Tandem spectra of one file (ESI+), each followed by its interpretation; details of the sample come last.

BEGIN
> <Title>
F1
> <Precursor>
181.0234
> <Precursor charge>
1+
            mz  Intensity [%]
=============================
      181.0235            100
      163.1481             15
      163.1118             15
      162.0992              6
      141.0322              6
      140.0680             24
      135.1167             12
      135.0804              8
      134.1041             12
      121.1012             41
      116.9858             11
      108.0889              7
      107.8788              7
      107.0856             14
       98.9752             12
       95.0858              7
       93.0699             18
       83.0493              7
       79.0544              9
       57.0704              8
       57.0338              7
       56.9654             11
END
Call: Low-mass fragments fit 57.0338 C3H5O+. No confident formula. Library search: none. Observed at 2.9 min.

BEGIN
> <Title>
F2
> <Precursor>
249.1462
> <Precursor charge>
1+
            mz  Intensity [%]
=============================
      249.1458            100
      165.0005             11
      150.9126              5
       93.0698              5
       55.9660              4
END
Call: Tentative composition C13H22NaO3+. Another ion of the same compound would help confirm this. Observed at 2.9 min.

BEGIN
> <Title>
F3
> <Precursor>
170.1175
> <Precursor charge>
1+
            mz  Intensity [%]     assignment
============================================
      170.1175             36 C9H16NO2+ precursor
      142.1467              3
      138.0913            100     C8H12NO+
      110.0966             15      C7H12N+
END
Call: Likely formula C9H15NO2 ([M+H]+, ion C9H16NO2+). Observed at 3.0 min.
Structure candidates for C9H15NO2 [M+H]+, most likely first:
  methyl (2E)-2-(3,3-dimethylpyrrolidin-2-ylidene)acetate, COC(=O)C=C1NCCC1(C)C, p=0.15
  methyl (2Z)-2-(4,4-dimethylpyrrolidin-2-ylidene)acetate, COC(=O)C=C1CC(C)(C)CN1, p=0.04
  methyl 1-azabicyclo[2.2.2]octane-3-carboxylate, COC(=O)C1CN2CCC1CC2, p=0.04
  other, p=0.77

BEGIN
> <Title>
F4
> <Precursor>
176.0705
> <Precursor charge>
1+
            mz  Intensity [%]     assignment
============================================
      176.0707             17 C10H10NO2+ precursor
      157.1013              3
      131.0854              4
      130.0652            100 C9H8N+ indolylmethyl (quinolinium)
      128.9511              3
END
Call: [M+H]+ of C10H9NO2, probably Indole-3-acetic acid, O=C(O)Cc1c[nH]c2ccccc12. Observed at 3.1 min.
Structure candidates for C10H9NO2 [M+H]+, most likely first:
  Indole-3-acetic acid, O=C(O)Cc1c[nH]c2ccccc12, p=0.76
  other, p=0.24

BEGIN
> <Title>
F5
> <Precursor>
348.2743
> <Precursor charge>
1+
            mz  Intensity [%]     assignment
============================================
      348.2747            100 C18H38NO5+ precursor
      330.2650             27
      312.2531             20   C18H34NO3+
      295.0953             12
      294.2433              8   C18H32NO2+
      277.0899              4
      276.2331              7    C18H30NO+
      256.2272              6   C15H30NO2+
      238.2161              4    C15H28NO+
       94.0649              5       C6H8N+
       81.0700              3        C6H9+
       71.0858              3       C5H11+
       60.0449              7      C2H6NO+
END
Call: Likely formula C18H37NO5 ([M+H]+, ion C18H38NO5+). Observed at 3.2 min.
Structure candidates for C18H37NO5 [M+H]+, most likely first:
  OCCCCCCCCCCCCC(O)C1NC(CO)C(O)C1O, p=0.18
  Broussonetine M, OCCCC(O)CCCCCCCCCC1NC(CO)C(O)C1O, p=0.13
  OCCCCC(O)CCCCCCCCC1NC(CO)C(O)C1O, p=0.08
  other, p=0.61

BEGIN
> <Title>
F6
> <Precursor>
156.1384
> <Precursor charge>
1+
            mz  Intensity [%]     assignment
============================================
      115.9641             10
      114.9655              5
      110.0717              3
       73.0844              4
       72.9374              4
       72.0811            100      C4H10N+
       57.0704             14        C4H9+
END
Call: Likely formula C9H17NO ([M+H]+, ion C9H18NO+). Observed at 3.3 min.

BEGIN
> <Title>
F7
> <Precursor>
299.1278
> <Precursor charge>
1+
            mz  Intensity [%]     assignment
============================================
      299.1270             30 C18H19O4+ precursor
      282.1212             11
      281.1172             99    C18H17O3+
      271.0962             18    C16H15O4+
      263.1067             48    C18H15O2+
      253.1223             10    C17H17O2+
      253.0863             21    C16H13O3+
      248.0835             23   C17H12O2+•
      245.0959             12     C18H13O+
      237.0909              9    C16H13O2+
      235.1123              8     C17H15O+
      235.0755              7    C16H11O2+
      225.0915             32    C15H13O2+
      207.0809              7     C15H11O+
      159.0808              5     C11H11O+
      148.0469              5
      147.0440            100      C9H7O2+
      133.0650             15       C9H9O+
      131.0494              4       C9H7O+
      121.0644              6       C8H9O+
      119.0490             24       C8H7O+
      107.0492             17       C7H7O+
END
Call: [M+H]+ of C18H18O4, probably Enterolactone, O=C1OCC(Cc2cccc(O)c2)C1Cc1cccc(O)c1. Observed at 3.4 min.
Structure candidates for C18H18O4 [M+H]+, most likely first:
  Enterolactone, O=C1OCC(Cc2cccc(O)c2)C1Cc1cccc(O)c1, p=0.74
  other, p=0.26

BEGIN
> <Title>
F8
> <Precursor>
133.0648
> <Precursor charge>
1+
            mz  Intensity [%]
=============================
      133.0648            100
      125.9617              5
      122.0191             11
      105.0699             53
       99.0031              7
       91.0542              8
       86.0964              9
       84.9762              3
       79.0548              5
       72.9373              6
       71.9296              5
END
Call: Precursor loses CO to 105.0699, C2H2O to 91.0542. Low-mass fragments fit 105.0699 C8H9+, 91.0542 C7H7+, 86.0964 C5H12N+. Possible markers: 86.0964 (leucine or isoleucine immonium). No confident formula. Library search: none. Observed at 3.4 min.

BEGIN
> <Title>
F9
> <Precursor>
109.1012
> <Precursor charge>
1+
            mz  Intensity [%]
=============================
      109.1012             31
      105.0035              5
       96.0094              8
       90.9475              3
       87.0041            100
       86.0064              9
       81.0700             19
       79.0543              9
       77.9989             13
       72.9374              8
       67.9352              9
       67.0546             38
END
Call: Ion formula C8H13+; adduct and structure open. A better scan would help confirm this. Some main peaks are unassigned, so the spectrum may be mixed. Observed at 3.5 min.

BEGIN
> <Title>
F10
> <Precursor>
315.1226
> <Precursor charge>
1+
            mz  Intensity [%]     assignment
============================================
      315.1227              3 C18H19O5+ precursor
      297.1122             15    C18H17O4+
      279.1017             10    C18H15O3+
      165.0547              9      C9H9O3+
      149.0598              4      C9H9O2+
      145.0648              5      C10H9O+
      134.0681              5
      133.0648            100       C9H9O+
      123.0440             13      C7H7O2+
      107.0491             12       C7H7O+
      105.0699              4        C8H9+
END
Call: Tentatively 6-Hydroxyenterolactone, O=C1OCC(Cc2cccc(O)c2)C1Cc1cc(O)ccc1O or a related isomer (C18H18O5, [M+H]+). Likely class: Furanoid lignans. Observed at 3.6 min.
Structure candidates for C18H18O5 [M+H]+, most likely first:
  5-Hydroxyenterolactone, O=C1OCC(Cc2cccc(O)c2)C1Cc1cc(O)cc(O)c1, p=0.26
  4'-Hydroxyenterolactone, O=C1OCC(Cc2ccc(O)c(O)c2)C1Cc1cccc(O)c1, p=0.10
  4-Hydroxyenterolactone, O=C1OCC(Cc2cccc(O)c2)C1Cc1ccc(O)c(O)c1, p=0.08
  6'-Hydroxyenterolactone, O=C1OCC(Cc2cc(O)ccc2O)C1Cc1cccc(O)c1, p=0.04
  6-Hydroxyenterolactone, O=C1OCC(Cc2cccc(O)c2)C1Cc1cc(O)ccc1O, p=0.04
  other, p=0.48

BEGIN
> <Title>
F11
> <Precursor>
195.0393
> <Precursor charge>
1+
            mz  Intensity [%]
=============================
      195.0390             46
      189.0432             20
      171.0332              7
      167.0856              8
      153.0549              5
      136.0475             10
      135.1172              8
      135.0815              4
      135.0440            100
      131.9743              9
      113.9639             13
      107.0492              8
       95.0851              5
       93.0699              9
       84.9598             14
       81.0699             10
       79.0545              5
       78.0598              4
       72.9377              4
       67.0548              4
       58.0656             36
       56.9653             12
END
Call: No confident formula. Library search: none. Observed at 3.6 min.

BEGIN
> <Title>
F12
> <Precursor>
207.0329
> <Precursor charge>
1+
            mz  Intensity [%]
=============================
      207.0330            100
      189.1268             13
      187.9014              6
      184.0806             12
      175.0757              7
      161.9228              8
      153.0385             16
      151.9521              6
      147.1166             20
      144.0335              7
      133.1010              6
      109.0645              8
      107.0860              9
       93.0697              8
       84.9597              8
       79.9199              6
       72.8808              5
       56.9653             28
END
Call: Low-mass fragments fit 109.0645 C7H9O+. No confident formula. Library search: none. Observed at 3.6 min.

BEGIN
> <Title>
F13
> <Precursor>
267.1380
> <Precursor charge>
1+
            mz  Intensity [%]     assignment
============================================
      161.9246              7
      159.0810             17     C11H11O+
      153.1475              8
      147.0801             14     C10H11O+
      133.0650             38       C9H9O+
      121.0643             10       C8H9O+
      107.0491            100       C7H7O+
       84.9600              6
END
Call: Likely formula C18H18O2 ([M+H]+, ion C18H19O2+). Observed at 3.7 min.
Structure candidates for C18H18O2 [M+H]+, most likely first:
  4b,5,6,10b,11,12-hexahydrochrysene-2,8-diol, Oc1ccc2c(c1)CCC1c3ccc(O)cc3CCC21, p=0.08
  Oc1ccc2c(c1)CCC1(C2)Cc2ccc(O)cc2C1, p=0.05
  Oc1ccc2c(c1)CC1(CC2)Cc2ccc(O)cc2C1, p=0.04
  other, p=0.83

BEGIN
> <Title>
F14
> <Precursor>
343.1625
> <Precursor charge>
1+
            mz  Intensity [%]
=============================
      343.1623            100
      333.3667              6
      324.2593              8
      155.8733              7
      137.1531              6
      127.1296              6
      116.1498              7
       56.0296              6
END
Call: Tentative composition C17H24N2NaO4+. A better scan would help confirm this. Observed at 3.7 min.

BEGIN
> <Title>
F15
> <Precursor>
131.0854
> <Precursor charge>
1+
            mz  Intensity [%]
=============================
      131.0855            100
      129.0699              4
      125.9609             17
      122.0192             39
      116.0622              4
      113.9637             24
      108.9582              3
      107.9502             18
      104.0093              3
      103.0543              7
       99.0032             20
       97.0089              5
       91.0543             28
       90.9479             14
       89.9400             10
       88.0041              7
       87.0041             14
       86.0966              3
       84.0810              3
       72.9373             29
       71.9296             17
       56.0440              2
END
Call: Tentative composition C10H11+. Some main peaks are unassigned, so the spectrum may be mixed. Observed at 3.7 min.

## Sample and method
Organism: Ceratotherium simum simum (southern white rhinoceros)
MS platform: Q Exactive
Run details: health: healthy; method: C18 reverse phase, positive ESI, Q Exactive; latitude and longitude as deposited: 32.88 N, 117.23 W; material: feces; setting: zoo; extract: methanol-water (1:1); sex: female
Dataset: SD Zoo - Rhino fecal samples 2019
Accession: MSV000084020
